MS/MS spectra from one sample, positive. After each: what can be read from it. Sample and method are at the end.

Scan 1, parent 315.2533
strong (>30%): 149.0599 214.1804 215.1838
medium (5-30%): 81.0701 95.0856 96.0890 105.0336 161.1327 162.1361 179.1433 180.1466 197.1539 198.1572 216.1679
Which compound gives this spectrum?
Ion formula probably C18H35O4+. Much of the strong signal is not assigned to this ion. Retention time: 10.0 min.

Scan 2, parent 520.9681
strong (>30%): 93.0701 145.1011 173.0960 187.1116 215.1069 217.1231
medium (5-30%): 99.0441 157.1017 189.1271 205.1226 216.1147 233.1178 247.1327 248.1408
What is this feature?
Low-mass fragments fit 157.1017 C12H13+, 145.1011 C11H13+, 99.0441 C5H7O2+, 93.0701 C7H9+. Retention time: 9.7 min.

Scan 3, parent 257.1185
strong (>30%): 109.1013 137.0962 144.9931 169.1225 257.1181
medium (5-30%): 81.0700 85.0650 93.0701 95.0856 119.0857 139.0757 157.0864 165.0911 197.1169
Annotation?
Fragments: 169.1225 C10H17O2+, 144.9931 C3H6NaO3S+, 137.0962 C9H13O+, 119.0857 C9H11+, 109.1013 C8H13+, 95.0856 C7H11+. Ion formula probably C11H22NaO3S+. (p = 0.59). Retention time: 9.0 min.

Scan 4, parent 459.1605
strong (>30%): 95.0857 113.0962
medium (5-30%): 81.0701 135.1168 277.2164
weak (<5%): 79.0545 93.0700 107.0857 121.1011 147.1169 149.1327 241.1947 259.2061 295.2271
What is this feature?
Low-mass fragments fit 135.1168 C10H15+, 113.0962 C7H13O+, 95.0857 C7H11+, 81.0701 C6H9+. Candidate ion formulas, none certain: C25H29Cl2N2O2+, score 0.08. Retention time: 8.3 min.

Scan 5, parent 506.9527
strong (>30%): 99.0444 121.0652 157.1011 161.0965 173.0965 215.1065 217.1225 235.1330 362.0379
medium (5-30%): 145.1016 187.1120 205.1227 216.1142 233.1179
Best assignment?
Low-mass fragments fit 157.1011 C12H13+, 145.1016 C11H13+, 121.0652 C8H9O+, 99.0444 C5H7O2+. Retention time: 8.4 min.

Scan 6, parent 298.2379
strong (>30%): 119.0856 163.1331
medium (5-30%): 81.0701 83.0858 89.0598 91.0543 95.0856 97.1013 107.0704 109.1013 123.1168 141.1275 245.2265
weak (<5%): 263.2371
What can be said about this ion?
C17H32NO3+; most likely C17H28O3 as [M+NH4]+. No structure assigned. (p = 0.89). Retention time: 10.5 min.
Possible structures for C17H28O3 [M+NH4]+ (probability): 0.14 CCCCOCCOCCOC(C)(C)c1ccccc1 (in silico) | 0.86 other

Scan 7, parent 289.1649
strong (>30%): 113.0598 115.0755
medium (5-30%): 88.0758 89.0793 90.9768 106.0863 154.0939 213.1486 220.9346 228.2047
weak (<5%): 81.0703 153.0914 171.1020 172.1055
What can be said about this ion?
Peaks explained: 213.1486 C12H21O3+, 171.1020 C9H15O3+, 115.0755 C6H11O2+, 113.0598 C6H9O2+. Ion formula probably C14H25O6+. (p = 0.66). Retention time: 8.9 min.

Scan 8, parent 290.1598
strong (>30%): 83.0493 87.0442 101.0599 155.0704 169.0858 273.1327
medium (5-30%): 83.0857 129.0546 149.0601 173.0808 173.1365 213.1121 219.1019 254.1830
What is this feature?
Losses from the precursor: NH3 to 273.1327. The ion is C13H24NO6+. This scan alone may not settle the call. (p = 0.94). Retention time: 8.2 min.

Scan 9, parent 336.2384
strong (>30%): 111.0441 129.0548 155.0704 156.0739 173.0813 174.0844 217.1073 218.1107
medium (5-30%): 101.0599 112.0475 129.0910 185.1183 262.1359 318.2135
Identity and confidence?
Main product ions: 173.0813 C8H13O4+, 155.0704 C8H11O3+, 129.0910 C7H13O2+, 129.0548 C6H9O3+, 111.0441 C6H7O2+, 101.0599 C5H9O2+. Ion formula probably C16H34NO6+. Much of the strong signal is not assigned to this ion. Retention time: 7.9 min.

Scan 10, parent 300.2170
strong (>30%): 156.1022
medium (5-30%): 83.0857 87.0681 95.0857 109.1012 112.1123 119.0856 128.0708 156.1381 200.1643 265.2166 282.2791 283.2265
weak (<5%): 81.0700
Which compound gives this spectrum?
Fragments: 200.1643 C11H22NO2+, 156.1022 C8H14NO2+, 128.0708 C6H10NO2+, 112.1123 C7H14N+. C16H30NO4+; most likely C16H29NO4 as [M+H]+. No structure assigned. (p = 0.82). Retention time: 10.5 min.
Possible structures for C16H29NO4 [M+H]+ (probability): 0.11 CCCC(=O)OCCC1CCCCN1C(=O)OC(C)CC (in silico) | 0.89 other

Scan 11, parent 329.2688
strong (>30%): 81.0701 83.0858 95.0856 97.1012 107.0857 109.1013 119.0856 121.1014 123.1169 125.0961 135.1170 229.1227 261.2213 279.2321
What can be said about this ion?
Peaks explained: 279.2321 C18H31O2+, 95.0856 C7H11+, 81.0701 C6H9+. A weak lead: FA 18:1;O2 methyl ester, C19H36O4, [M+H]+. (p = 0.65). Retention time: 10.7 min.

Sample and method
Source given for the study: environmental samples
Mass spectrometer: Q Exactive
Material: reef water dissolved organic matter
Setting: coral reef
Dataset: Moorea2021 Diel PearlJam Recharge
